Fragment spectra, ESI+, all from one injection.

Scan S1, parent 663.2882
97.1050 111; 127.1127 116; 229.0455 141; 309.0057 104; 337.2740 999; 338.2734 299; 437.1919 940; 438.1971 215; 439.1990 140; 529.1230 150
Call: Small ions: 127.1127 C8H15O+. Retention 6.1 min.

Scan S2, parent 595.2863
203.0500 202; 265.0081 306 [C6H11NaO8P+]; 283.0199 821; 313.2737 478 [C19H37O3+]; 314.2750 312; 339.2872 225; 415.2248 604 [C19H37NaO6P+ (loss of C6H12O6)]; 416.2206 285; 433.2301 283; 595.2826 999 [precursor]
Call: A weak lead: LPI 16:0, C25H49O12P, [M+Na]+. Confidence 0.51. Retention 6.5 min.

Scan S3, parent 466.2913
109.1048 108; 111.0836 109; 135.1171 234 [C10H15+]; 149.1316 173 [C11H17+]; 325.2720 999 [C20H37O3+ (loss of C2H8NO4P)]; 326.2764 181; 327.2756 112; 391.2008 109; 393.1030 229; 418.7674 128
Call: Best ion formula, uncertain: C22H45NO7P+. Class: Glycerophospholipids. Confidence 0.81. Retention 6.5 min.

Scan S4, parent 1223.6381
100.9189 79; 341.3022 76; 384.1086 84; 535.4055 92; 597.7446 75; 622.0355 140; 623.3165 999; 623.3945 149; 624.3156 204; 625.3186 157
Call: Best ion formula, uncertain: C54H106NaO24P2+. This ion alone may not settle the call. Some main peaks are unassigned, so the spectrum may be mixed. Retention 7.1 min.

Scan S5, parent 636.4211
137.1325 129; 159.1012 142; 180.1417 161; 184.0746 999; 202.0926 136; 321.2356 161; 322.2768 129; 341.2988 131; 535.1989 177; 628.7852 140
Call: Candidate ion formulas, none certain: C32H63NO9P+ 0.08. Small ions: 137.1325 C10H17+. Retention 7.7 min.

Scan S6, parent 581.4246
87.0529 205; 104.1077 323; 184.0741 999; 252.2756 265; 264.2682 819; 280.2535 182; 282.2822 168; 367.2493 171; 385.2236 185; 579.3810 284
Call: Small ions: 104.1077 C5H14NO+. Often a marker: 104.1077 (choline); isomers are possible. Retention 9.1 min.

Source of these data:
Organism listed for the study: Homo sapiens
MS platform: maXis
Preparation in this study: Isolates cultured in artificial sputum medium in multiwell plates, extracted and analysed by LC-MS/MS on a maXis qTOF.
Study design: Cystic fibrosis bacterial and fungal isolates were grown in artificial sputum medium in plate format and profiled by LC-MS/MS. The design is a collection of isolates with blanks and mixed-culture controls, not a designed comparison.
Medium: artificial sputum medium
Material: culture
Study: CF Strains ASM Media
